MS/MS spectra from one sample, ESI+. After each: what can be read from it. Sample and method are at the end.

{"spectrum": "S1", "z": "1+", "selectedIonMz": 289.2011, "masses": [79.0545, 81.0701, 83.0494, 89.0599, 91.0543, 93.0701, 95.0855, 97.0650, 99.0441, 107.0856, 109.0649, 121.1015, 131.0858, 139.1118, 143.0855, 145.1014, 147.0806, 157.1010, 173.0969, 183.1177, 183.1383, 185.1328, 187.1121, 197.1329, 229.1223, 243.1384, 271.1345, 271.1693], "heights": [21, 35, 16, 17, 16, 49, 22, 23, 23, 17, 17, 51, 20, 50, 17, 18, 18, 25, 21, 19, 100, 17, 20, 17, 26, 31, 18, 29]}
Tentative composition C15H29O5+. (p = 0.75). RT 387 s.
Candidates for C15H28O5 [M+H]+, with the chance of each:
- C=CCCCCCCC(=O)OCCOCCOCCO (in silico) (0.12)
- none of these (0.88)
Peak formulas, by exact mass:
- 79.0545 C6H7+
- 81.0701 C6H9+
- 83.0494 C5H7O+
- 89.0599 C4H9O2+
- 91.0543 C7H7+
- 93.0701 C7H9+
- 95.0855 C7H11+
- 97.0650 C6H9O+
- 99.0441 C5H7O2+
- 107.0856 C8H11+
- 109.0649 C7H9O+
- 121.1015 C9H13+
- 131.0858 C10H11+
- 139.1118 C9H15O+
- 143.0855 C11H11+
- 145.1014 C11H13+
- 147.0806 C10H11O+
- 157.1010 C12H13+
- 173.0969 C12H13O+
- 183.1383 C11H19O2+
- 185.1328 C14H17+
- 187.1121 C13H15O+

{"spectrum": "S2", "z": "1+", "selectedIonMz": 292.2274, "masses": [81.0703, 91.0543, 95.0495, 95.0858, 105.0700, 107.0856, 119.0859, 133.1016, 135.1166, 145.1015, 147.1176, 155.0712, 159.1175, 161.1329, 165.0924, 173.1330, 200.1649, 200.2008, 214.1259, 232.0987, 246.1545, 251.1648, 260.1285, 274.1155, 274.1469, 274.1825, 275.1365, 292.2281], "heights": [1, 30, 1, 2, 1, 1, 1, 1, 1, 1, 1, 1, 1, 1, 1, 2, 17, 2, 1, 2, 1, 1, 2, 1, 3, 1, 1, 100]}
Ion C18H30NO2+, likely [M]+ of C18H30NO2; structure open. (p = 0.86). RT 388 s.
Candidates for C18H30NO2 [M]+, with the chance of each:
- C[N+](C)(CCCCCCCCC(=O)O)Cc1ccccc1 (in silico) (0.16)
- none of these (0.84)
Peak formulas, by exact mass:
- 91.0543 C7H7+
- 95.0858 C7H11+
- 145.1015 C11H13+
- 173.1330 C13H17+
- 200.1649 C11H22NO2+
- 200.2008 C12H26NO+
- 292.2281 C18H30NO2+ precursor

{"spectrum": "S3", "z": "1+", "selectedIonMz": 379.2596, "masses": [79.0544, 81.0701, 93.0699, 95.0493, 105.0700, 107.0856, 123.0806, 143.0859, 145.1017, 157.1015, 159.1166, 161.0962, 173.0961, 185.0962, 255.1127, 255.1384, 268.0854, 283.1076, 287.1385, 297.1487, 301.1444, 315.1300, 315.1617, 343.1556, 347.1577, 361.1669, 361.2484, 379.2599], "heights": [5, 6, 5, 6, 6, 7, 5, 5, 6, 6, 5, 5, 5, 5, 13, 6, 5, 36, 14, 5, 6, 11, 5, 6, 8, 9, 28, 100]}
Tentative composition C21H35N2O4+. A better scan would help confirm this. (p = 0.80). RT 389 s.
Peak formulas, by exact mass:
- 79.0544 C6H7+
- 81.0701 C6H9+
- 93.0699 C7H9+
- 95.0493 C6H7O+
- 105.0700 C8H9+
- 107.0856 C8H11+
- 123.0806 C8H11O+
- 143.0859 C11H11+
- 145.1017 C11H13+
- 157.1015 C12H13+
- 159.1166 C12H15+
- 161.0962 C11H13O+
- 173.0961 C12H13O+
- 185.0962 C13H13O+
- 361.2484 C21H33N2O3+
- 379.2599 C21H35N2O4+ precursor

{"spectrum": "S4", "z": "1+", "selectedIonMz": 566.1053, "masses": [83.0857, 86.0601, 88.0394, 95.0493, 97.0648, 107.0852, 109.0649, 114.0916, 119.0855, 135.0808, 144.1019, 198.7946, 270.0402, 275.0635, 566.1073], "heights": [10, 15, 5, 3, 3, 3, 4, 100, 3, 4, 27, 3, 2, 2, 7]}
Fragments with one fitting formula: 144.1019 C7H14NO2+, 114.0916 C6H12NO+, 88.0394 C3H6NO2+, 86.0601 C4H8NO+, 83.0857 C6H11+. Formula candidates: C29H21NNaO10+ 0.24. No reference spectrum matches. RT 390 s.

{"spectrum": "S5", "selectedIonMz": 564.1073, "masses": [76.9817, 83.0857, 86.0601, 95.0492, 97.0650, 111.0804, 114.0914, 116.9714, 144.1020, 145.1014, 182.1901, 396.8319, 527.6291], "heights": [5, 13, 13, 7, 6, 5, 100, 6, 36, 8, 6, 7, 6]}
Fragments with one fitting formula: 145.1014 C11H13+, 144.1020 C7H14NO2+, 114.0914 C6H12NO+, 111.0804 C7H11O+, 97.0650 C6H9O+, 95.0492 C6H7O+, 86.0601 C4H8NO+, 83.0857 C6H11+. Formula candidates: C16H27N3O17P+ 0.25. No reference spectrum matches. RT 390 s.

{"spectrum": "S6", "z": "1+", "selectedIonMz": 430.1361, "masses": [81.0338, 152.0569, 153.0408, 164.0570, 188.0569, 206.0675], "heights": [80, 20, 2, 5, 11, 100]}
Fragments with one fitting formula: 81.0338 C5H5O+. No confident formula. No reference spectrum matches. RT 391 s.

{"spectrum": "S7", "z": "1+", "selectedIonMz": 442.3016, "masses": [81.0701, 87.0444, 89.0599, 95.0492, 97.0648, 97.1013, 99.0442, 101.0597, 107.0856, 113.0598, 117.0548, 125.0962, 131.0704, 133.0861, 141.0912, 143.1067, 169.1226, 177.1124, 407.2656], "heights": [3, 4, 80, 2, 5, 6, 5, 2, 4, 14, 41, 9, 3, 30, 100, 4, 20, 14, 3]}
Ion C20H44NO9+, likely [M+NH4]+ of C20H40O9; structure open. A better scan would help confirm this. (p = 0.89). RT 392 s.
Peak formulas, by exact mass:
- 87.0444 C4H7O2+
- 89.0599 C4H9O2+
- 97.0648 C6H9O+
- 97.1013 C7H13+
- 99.0442 C5H7O2+
- 113.0598 C6H9O2+
- 117.0548 C5H9O3+
- 125.0962 C8H13O+
- 133.0861 C6H13O3+
- 141.0912 C8H13O2+
- 169.1226 C10H17O2+
- 177.1124 C8H17O4+

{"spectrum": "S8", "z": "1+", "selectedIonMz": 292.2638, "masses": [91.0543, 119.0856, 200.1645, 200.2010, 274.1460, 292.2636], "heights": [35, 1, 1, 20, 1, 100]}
Ion C19H34NO+, likely [M]+ of C19H34NO; structure open. (p = 0.85). RT 393 s.
Candidates, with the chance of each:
- C[N+](C)(CCCCCCCCCCO)Cc1ccccc1 as [M]+ (in silico) (0.16)
- 12-(benzylamino)dodecan-1-ol, OCCCCCCCCCCCCNCc1ccccc1 as [M+H]+ (0.06)
- none of these (0.78)
Peak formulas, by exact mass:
- 91.0543 C7H7+
- 200.2010 C12H26NO+
- 292.2636 C19H34NO+ precursor

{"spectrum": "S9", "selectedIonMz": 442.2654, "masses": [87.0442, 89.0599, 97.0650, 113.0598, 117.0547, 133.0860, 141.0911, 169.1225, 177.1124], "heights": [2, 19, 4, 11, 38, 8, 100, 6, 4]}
Ion C19H40NO10+, likely [M+NH4]+ of C19H36O10; structure open. A better scan would help confirm this. (p = 0.84). RT 393 s.
Peak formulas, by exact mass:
- 89.0599 C4H9O2+
- 97.0650 C6H9O+
- 113.0598 C6H9O2+
- 117.0547 C5H9O3+
- 133.0860 C6H13O3+
- 141.0911 C8H13O2+
- 169.1225 C10H17O2+

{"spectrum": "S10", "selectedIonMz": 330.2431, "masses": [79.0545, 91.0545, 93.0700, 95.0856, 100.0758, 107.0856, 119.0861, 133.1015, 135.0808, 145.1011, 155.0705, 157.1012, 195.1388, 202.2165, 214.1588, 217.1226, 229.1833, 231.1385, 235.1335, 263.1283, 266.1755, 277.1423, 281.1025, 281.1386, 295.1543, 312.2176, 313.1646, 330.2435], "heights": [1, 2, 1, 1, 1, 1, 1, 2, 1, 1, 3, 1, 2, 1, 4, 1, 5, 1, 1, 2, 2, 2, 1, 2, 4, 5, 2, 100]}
Tentative composition C21H32NO2+. (p = 0.85). RT 395 s.
Candidates, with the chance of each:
- dydrogesterone, CC(=O)C1CCC2C3C=CC4=CC(=O)CCC4(C)C3CCC12C as [M+NH4]+ (0.06)
- Androisoxazole, CC12Cc3conc3CC1CCC1C2CCC2(C)C1CCC2(C)O as [M+H]+ (0.03)
- CC12CCC(=O)C=C1C=CC1C2CCC2(C)C(CCON)CCC12 as [M+H]+ (0.03)
- none of these (0.88)
Peak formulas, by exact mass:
- 79.0545 C6H7+
- 91.0545 C7H7+
- 93.0700 C7H9+
- 95.0856 C7H11+
- 100.0758 C5H10NO+
- 107.0856 C8H11+
- 119.0861 C9H11+
- 133.1015 C10H13+
- 135.0808 C9H11O+
- 145.1011 C11H13+
- 157.1012 C12H13+
- 195.1388 C12H19O2+
- 214.1588 C15H20N+
- 217.1226 C14H17O2+
- 229.1833 C16H23N+•
- 231.1385 C15H19O2+
- 330.2435 C21H32NO2+ precursor

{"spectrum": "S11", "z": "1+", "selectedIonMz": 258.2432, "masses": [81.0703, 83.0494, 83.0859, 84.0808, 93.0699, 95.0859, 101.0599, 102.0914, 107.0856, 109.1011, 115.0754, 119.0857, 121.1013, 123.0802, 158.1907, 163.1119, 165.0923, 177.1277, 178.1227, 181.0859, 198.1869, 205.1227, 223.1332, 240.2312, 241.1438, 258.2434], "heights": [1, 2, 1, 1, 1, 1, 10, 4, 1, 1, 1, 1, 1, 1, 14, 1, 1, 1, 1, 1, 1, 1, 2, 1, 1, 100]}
Ion C15H32NO2+, likely [M]+ of C15H32NO2; structure open. (p = 0.76). RT 396 s.
Candidates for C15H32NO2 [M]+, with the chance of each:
- CCCCCCCC[N+](C)(C)CCCCC(=O)O (in silico) (0.20)
- none of these (0.80)
Peak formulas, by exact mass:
- 83.0494 C5H7O+
- 83.0859 C6H11+
- 84.0808 C5H10N+
- 93.0699 C7H9+
- 95.0859 C7H11+
- 101.0599 C5H9O2+
- 102.0914 C5H12NO+
- 107.0856 C8H11+
- 115.0754 C6H11O2+
- 119.0857 C9H11+
- 121.1013 C9H13+
- 123.0802 C8H11O+
- 158.1907 C10H24N+
- 258.2434 C15H32NO2+ precursor

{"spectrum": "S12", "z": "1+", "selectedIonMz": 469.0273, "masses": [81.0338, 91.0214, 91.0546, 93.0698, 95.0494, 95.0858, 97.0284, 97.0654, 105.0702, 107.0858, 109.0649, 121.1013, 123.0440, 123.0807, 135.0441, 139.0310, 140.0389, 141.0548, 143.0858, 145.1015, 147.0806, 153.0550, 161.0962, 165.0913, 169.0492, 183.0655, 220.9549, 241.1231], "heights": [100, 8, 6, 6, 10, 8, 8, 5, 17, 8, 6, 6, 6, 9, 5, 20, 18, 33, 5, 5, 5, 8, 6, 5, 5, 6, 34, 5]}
Fragments with one fitting formula: 165.0913 C10H13O2+, 153.0550 C8H9O3+, 145.1015 C11H13+, 143.0858 C11H11+, 141.0548 C7H9O3+, 123.0807 C8H11O+, 123.0440 C7H7O2+, 121.1013 C9H13+, 109.0649 C7H9O+, 107.0858 C8H11+, 105.0702 C8H9+, 97.0284 C5H5O2+, 95.0858 C7H11+, 95.0494 C6H7O+, 93.0698 C7H9+, 91.0546 C7H7+, 81.0338 C5H5O+. Formula candidates: C13H20NaO13P2+ 0.23. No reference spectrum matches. RT 397 s.

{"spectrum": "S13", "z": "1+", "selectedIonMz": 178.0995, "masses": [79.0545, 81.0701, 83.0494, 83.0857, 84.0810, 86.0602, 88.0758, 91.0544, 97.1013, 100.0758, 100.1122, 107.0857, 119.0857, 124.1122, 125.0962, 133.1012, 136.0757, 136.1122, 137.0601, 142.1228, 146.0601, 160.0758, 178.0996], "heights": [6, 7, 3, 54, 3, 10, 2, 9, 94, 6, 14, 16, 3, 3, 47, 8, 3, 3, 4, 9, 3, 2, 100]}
[M+H]+ of C8H16ClNO; best candidate, uncertain: 8-chlorooctanamide, NC(=O)CCCCCCCCl. (p = 0.64). RT 397 s.
Candidates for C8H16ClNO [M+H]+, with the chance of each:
- 8-chlorooctanamide, NC(=O)CCCCCCCCl (0.64)
- none of these (0.36)
Peak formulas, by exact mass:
- 79.0545 C6H7+
- 81.0701 C6H9+
- 83.0857 C6H11+
- 86.0602 C4H8NO+
- 97.1013 C7H13+
- 100.0758 C5H10NO+
- 100.1122 C6H14N+
- 142.1228 C8H16NO+
- 178.0996 C8H17ClNO+ precursor

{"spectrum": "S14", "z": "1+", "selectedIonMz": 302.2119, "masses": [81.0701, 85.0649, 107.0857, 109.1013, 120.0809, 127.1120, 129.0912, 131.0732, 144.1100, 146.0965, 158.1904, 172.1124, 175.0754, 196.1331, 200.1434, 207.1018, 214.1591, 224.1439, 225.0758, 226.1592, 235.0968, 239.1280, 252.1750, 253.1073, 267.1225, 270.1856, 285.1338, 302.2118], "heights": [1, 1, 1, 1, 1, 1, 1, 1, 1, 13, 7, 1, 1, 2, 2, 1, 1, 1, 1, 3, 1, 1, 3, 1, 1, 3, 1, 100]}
Ion C19H28NO2+, likely [M+H]+ of C19H27NO2; structure open. (p = 0.79). RT 399 s.
Peak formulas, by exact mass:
- 81.0701 C6H9+
- 85.0649 C5H9O+
- 107.0857 C8H11+
- 109.1013 C8H13+
- 120.0809 C8H10N+
- 127.1120 C8H15O+
- 129.0912 C7H13O2+
- 146.0965 C10H12N+
- 172.1124 C12H14N+
- 175.0754 C11H11O2+
- 196.1331 C11H18NO2+
- 200.1434 C14H18N+
- 214.1591 C15H20N+
- 224.1439 C16H18N+
- 226.1592 C16H20N+
- 252.1750 C18H22N+
- 270.1856 C18H24NO+
- 302.2118 C19H28NO2+ precursor

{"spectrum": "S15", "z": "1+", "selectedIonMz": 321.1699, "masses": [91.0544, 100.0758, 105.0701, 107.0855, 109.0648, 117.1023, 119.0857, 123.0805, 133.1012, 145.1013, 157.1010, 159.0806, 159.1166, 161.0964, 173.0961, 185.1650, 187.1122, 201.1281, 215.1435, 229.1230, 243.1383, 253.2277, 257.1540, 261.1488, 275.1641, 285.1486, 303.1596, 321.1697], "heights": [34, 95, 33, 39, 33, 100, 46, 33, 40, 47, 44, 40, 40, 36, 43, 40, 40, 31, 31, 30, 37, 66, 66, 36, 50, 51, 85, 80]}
Neutral losses: H2O to 303.1596, 2 H2O to 285.1486, CH2O2 to 275.1641, CH2O2 + H2O to 257.1540. Fragments with one fitting formula: 159.1166 C12H15+, 157.1010 C12H13+, 145.1013 C11H13+, 133.1012 C10H13+, 123.0805 C8H11O+, 119.0857 C9H11+, 117.1023 C5H13N2O+, 109.0648 C7H9O+, 107.0855 C8H11+, 105.0701 C8H9+, 100.0758 C5H10NO+, 91.0544 C7H7+. No confident formula. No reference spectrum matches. RT 400 s.

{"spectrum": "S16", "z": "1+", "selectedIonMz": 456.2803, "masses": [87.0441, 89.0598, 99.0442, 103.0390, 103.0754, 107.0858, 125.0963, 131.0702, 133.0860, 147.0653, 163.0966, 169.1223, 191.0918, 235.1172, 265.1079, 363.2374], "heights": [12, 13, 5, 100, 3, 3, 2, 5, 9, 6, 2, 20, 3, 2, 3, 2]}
Ion C20H42NO10+, likely [M+NH4]+ of C20H38O10; structure open. (p = 0.84). RT 401 s.
Peak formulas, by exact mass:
- 87.0441 C4H7O2+
- 89.0598 C4H9O2+
- 99.0442 C5H7O2+
- 103.0390 C4H7O3+
- 131.0702 C6H11O3+
- 133.0860 C6H13O3+
- 147.0653 C6H11O4+
- 169.1223 C10H17O2+

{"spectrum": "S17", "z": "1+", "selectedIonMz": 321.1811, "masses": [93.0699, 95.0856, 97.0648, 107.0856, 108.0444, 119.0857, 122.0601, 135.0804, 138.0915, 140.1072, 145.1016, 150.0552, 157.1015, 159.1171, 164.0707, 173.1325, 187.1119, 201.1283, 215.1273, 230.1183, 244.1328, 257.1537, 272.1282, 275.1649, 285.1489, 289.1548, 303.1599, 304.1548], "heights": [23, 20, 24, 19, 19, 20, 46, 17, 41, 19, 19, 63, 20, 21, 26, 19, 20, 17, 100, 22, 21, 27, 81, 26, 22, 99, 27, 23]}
Ion C17H25N2O4+, likely [M+H]+ of C17H24N2O4; structure open. (p = 0.84). RT 404 s.
Peak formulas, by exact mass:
- 93.0699 C7H9+
- 95.0856 C7H11+
- 97.0648 C6H9O+
- 107.0856 C8H11+
- 108.0444 C6H6NO+
- 119.0857 C9H11+
- 122.0601 C7H8NO+
- 135.0804 C9H11O+
- 138.0915 C8H12NO+
- 140.1072 C8H14NO+
- 145.1016 C11H13+
- 150.0552 C8H8NO2+
- 157.1015 C12H13+
- 159.1171 C12H15+
- 164.0707 C9H10NO2+
- 173.1325 C13H17+
- 187.1119 C13H15O+
- 201.1283 C14H17O+
- 215.1273 C11H19O4+
- 230.1183 C14H16NO2+
- 244.1328 C15H18NO2+
- 272.1282 C16H18NO3+
- 289.1548 C16H21N2O3+
- 304.1548 C17H22NO4+

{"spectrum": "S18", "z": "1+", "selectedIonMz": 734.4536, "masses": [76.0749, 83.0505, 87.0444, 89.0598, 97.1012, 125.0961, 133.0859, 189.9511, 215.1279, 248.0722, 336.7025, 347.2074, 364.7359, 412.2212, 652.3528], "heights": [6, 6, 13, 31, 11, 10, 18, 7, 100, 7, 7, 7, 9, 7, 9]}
Ion C33H68NO16+, likely [M+NH4]+ of C33H64O16; structure open. A better scan would help confirm this. (p = 0.81). RT 419 s.
Peak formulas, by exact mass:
- 87.0444 C4H7O2+
- 89.0598 C4H9O2+
- 97.1012 C7H13+
- 125.0961 C8H13O+
- 133.0859 C6H13O3+
- 215.1279 C11H19O4+
- 347.2074 C17H31O7+

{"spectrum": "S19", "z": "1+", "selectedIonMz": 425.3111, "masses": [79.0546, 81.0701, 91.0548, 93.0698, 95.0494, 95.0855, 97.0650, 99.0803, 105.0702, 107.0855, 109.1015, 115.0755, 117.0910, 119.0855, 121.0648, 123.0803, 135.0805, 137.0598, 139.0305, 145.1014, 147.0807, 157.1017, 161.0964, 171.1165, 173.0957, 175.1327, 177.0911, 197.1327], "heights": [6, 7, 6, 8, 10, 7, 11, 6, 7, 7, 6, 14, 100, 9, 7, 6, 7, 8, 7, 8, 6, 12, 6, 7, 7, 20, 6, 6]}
[M+H]+ of C21H44O8; probably PPG (7), CC(O)COC(C)COC(C)COC(C)COC(C)COC(C)COC(C)CO or a near isomer. Class: Organooxygen compounds. (p = 0.78). RT 420 s.
Candidates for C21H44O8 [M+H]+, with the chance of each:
- PPG (7), CC(O)COC(C)COC(C)COC(C)COC(C)COC(C)COC(C)CO (0.29)
- CC(O)COCC(C)OCC(C)OCC(C)OCC(C)OCC(C)OCC(C)O (0.05)
- OCCCOCCCOCCCOCCCOCCCOCCCOCCCO (0.04)
- none of these (0.62)
Peak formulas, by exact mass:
- 79.0546 C6H7+
- 81.0701 C6H9+
- 91.0548 C7H7+
- 93.0698 C7H9+
- 95.0494 C6H7O+
- 95.0855 C7H11+
- 97.0650 C6H9O+
- 99.0803 C6H11O+
- 105.0702 C8H9+
- 107.0855 C8H11+
- 109.1015 C8H13+
- 115.0755 C6H11O2+
- 117.0910 C6H13O2+
- 119.0855 C9H11+
- 121.0648 C8H9O+
- 123.0803 C8H11O+
- 135.0805 C9H11O+
- 137.0598 C8H9O2+
- 145.1014 C11H13+
- 147.0807 C10H11O+
- 157.1017 C12H13+
- 161.0964 C11H13O+
- 171.1165 C13H15+
- 173.0957 C12H13O+
- 175.1327 C9H19O3+
- 177.0911 C11H13O2+
- 197.1327 C15H17+

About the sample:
Source given for the study: environmental samples
Instrument: Q Exactive
Material: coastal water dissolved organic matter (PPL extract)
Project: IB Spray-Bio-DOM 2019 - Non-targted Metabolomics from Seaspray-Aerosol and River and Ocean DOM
